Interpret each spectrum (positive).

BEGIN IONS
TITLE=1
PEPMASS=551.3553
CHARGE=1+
551.3547 100 C29H52NaO8+ precursor
57.0705 26 C4H9+
185.0806 19 C9H13O4+
308.1489 15
139.0754 15 C8H11O2+
95.0858 14 C7H11+
71.0861 14 C5H11+
167.0700 13 C9H11O3+
549.3390 8
81.0705 7 C6H9+
179.1176 5
225.1227 5
67.0548 5 C5H7+
184.0726 5 C9H12O4+•
198.1120 4
93.0702 4 C7H9+
152.1068 4
109.1012 4 C8H13+
END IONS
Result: Ion C29H52NaO8+, likely [M+Na]+ of C29H52O8; structure open. A better scan would help confirm this. Confidence 0.79. RT 3.5 min.

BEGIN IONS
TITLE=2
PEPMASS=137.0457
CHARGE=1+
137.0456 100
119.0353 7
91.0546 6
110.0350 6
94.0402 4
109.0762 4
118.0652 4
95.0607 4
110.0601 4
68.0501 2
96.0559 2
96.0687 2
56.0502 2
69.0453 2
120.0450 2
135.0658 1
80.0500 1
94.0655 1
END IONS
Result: Ion C5H5N4O+, likely [M+H]+ of C5H4N4O; structure open. RT 3.6 min.

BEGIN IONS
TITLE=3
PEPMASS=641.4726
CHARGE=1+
280.1536 100
234.1485 35 C14H20NO2+
298.1640 32
207.1377 20 C13H19O2+
216.1379 17 C14H18NO+
189.1273 17 C13H17O+
262.1432 14 C15H20NO3+
235.1320 13
281.1612 12 C12H25O7+
121.1010 11 C9H13+
105.0701 11 C8H9+
340.1753 10 C17H26NO6+
57.0706 9 C4H9+
188.1428 8 C13H18N+
176.1431 8 C12H18N+
71.0861 8 C5H11+
217.1218 7 C14H17O2+
107.0858 6 C8H11+
END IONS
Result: Ion formula probably C35H65N2O8+. Confidence 0.67. RT 3.6 min.

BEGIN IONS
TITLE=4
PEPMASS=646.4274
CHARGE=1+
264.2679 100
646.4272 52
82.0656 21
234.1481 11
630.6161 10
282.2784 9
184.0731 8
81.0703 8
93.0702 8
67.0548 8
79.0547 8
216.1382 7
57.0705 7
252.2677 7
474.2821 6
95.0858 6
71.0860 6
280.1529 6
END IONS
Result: Small ions: 95.0858 C7H11+, 93.0702 C7H9+, 82.0656 C5H8N+, 81.0703 C6H9+, 79.0547 C6H7+, 71.0860 C5H11+, 67.0548 C5H7+, 57.0705 C4H9+. RT 3.6 min.

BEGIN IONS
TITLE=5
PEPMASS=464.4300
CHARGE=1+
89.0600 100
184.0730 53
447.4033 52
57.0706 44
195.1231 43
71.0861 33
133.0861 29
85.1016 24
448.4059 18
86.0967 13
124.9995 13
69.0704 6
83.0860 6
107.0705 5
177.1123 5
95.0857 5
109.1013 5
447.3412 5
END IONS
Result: Small ions: 133.0861 C6H13O3+, 109.1013 C8H13+, 107.0705 C4H11O3+, 95.0857 C7H11+, 89.0600 C4H9O2+, 86.0967 C5H12N+, 85.1016 C6H13+, 83.0860 C6H11+, 71.0861 C5H11+, 69.0704 C5H9+, 57.0706 C4H9+. Often a marker: 133.0861 (polyethylene glycol unit), 89.0600 (polyethylene glycol unit); isomers are possible. RT 3.6 min.

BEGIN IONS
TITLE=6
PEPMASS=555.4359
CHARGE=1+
254.1381 100 C13H20NO4+
236.1276 63 C13H18NO3+
190.1224 21 C12H16NO+
163.1115 19 C11H15O+
208.1329 18 C12H18NO2+
181.1221 15 C11H17O2+
107.0493 14 C7H7O+
162.1275 13 C11H16N+
255.1416 13
121.1012 9 C9H13+
57.0705 9 C4H9+
71.0861 9 C5H11+
366.2629 9
237.1308 8
145.1010 6 C11H13+
218.1170 6 C13H16NO2+
85.0288 5 C4H5O2+
95.0858 5 C7H11+
END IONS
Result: Ion formula probably C31H59N2O6+. Confidence 0.57. RT 3.6 min.

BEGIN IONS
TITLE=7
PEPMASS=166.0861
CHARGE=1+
120.0808 100 C8H10N+ phenylalanine immonium
149.0231 25
124.0869 14
121.0841 8
103.0544 7 C8H7+ (loss of CH5NO2)
125.0822 5
166.0857 5 C9H12NO2+ precursor
83.0608 3
131.0489 2
148.0863 2
END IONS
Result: Likely Phenylalanine, NC(Cc1ccccc1)C(=O)O (C9H11NO2, [M+H]+). Likely class: Carboxylic acids and derivatives. Confidence 0.88. RT 3.6 min.
Candidates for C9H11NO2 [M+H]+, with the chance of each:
  Phenylalanine, NC(Cc1ccccc1)C(=O)O 88%
  something else 12%

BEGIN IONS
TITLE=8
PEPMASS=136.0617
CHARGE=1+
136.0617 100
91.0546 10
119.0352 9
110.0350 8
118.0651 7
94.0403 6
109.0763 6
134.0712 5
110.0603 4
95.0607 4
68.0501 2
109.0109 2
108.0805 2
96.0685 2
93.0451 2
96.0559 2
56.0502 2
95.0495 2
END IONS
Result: Ion formula C5H6N5+; adduct and structure open. RT 3.7 min.

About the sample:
Acquired on: Q Exactive Plus
Method: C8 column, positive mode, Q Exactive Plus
Run type: blank
Dataset: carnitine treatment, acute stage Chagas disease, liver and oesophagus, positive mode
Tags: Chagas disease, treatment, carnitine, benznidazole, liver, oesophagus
